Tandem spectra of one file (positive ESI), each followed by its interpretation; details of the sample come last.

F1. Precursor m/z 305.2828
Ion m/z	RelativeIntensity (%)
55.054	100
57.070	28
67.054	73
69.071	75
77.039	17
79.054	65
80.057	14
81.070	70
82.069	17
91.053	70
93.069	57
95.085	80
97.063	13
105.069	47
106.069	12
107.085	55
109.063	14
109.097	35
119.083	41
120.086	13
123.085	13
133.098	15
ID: C21H37O+; most likely C21H36O as [M+H]+. No structure assigned. (p = 0.72). Eluted at 2795 s.
Assigned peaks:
- 55.054 C4H7+
- 57.070 C4H9+
- 67.054 C5H7+
- 69.071 C5H9+
- 77.039 C6H5+
- 79.054 C6H7+
- 81.070 C6H9+
- 91.053 C7H7+
- 93.069 C7H9+
- 95.085 C7H11+
- 97.063 C6H9O+
- 105.069 C8H9+
- 107.085 C8H11+
- 109.063 C7H9O+

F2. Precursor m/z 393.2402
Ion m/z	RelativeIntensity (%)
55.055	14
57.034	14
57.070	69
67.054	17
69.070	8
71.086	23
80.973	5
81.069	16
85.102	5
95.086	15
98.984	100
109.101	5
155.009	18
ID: Tentative composition C19H38O6P+. (p = 0.53). Eluted at 2797 s.
Structure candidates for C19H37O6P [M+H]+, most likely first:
- CPA(16:0/0:0), CCCCCCCCCCCCCCCC(=O)OCC1COP(=O)(O)O1, p=0.31
- other, p=0.69
Assigned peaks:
- 55.055 C4H7+
- 57.034 C3H5O+
- 57.070 C4H9+
- 67.054 C5H7+
- 69.070 C5H9+
- 71.086 C5H11+
- 80.973 H2O3P+
- 81.069 C6H9+
- 85.102 C6H13+
- 95.086 C7H11+
- 98.984 H4O4P+
- 109.101 C8H13+
- 155.009 C3H8O5P+

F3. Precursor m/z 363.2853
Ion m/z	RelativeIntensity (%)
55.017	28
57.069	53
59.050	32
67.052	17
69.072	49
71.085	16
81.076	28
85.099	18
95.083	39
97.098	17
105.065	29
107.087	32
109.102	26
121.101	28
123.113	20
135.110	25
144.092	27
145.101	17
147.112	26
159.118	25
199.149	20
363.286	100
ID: Fragments with one fitting formula: 107.087 C8H11+, 71.085 C5H11+, 59.050 C3H7O+, 57.069 C4H9+, 55.017 C3H3O+. Formula: undetermined. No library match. Eluted at 2798 s.

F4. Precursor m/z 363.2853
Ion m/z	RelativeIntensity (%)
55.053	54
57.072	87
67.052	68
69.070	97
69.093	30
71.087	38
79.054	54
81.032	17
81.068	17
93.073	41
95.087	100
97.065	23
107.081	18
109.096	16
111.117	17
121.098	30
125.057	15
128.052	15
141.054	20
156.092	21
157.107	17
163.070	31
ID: Fragments with one fitting formula: 111.117 C8H15+, 79.054 C6H7+, 69.070 C5H9+, 55.053 C4H7+. Formula: undetermined. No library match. Eluted at 2798 s.

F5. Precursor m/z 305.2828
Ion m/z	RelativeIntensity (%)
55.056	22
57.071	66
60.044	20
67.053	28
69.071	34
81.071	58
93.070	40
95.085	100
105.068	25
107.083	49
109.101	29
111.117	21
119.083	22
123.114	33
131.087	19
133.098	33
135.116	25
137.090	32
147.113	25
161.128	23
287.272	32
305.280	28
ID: The ion is C21H37O+. Eluted at 2799 s.

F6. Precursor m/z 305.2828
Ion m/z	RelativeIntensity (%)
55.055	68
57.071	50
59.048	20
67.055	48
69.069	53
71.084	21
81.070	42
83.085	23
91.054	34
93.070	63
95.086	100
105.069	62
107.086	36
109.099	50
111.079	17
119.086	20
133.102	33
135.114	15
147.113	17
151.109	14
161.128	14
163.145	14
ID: C21H37O+; most likely C21H36O as [M+H]+. No structure assigned. (p = 0.71). Eluted at 2799 s.
Assigned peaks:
- 55.055 C4H7+
- 59.048 C3H7O+
- 67.055 C5H7+
- 69.069 C5H9+
- 71.084 C5H11+
- 81.070 C6H9+
- 83.085 C6H11+
- 91.054 C7H7+
- 93.070 C7H9+
- 95.086 C7H11+
- 105.069 C8H9+
- 107.086 C8H11+
- 111.079 C7H11O+
- 119.086 C9H11+

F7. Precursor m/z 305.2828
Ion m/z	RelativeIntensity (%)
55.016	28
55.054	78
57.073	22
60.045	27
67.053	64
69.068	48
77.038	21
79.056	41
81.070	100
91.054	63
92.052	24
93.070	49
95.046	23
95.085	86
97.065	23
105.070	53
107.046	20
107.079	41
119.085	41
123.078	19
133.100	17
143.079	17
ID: C21H37O+; most likely C21H36O as [M+H]+. No structure assigned. (p = 0.71). Eluted at 2799 s.
Assigned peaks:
- 55.016 C3H3O+
- 55.054 C4H7+
- 67.053 C5H7+
- 69.068 C5H9+
- 77.038 C6H5+
- 81.070 C6H9+
- 91.054 C7H7+
- 93.070 C7H9+
- 95.085 C7H11+
- 97.065 C6H9O+
- 105.070 C8H9+
- 119.085 C9H11+

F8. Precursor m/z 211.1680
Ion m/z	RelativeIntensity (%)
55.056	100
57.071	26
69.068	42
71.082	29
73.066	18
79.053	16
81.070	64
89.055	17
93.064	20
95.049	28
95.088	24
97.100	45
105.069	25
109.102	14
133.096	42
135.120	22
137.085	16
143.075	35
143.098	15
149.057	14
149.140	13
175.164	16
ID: The ion is C13H23O2+. Some main peaks are unassigned, so the spectrum may be mixed. Eluted at 2801 s.

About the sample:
Organism or sample type: Sarcandra hainanensis
Instrument: 6520B Q-TOF LC/MS
Study design: UPLC-MS/MS profiling of a Sarcandra hainanensis plant extract to discover lindenane sesquiterpenoids. Runs differ only by the precursor m/z range acquired; there is no comparison between experimental groups.
Sample metadata: material: plant extract
Title: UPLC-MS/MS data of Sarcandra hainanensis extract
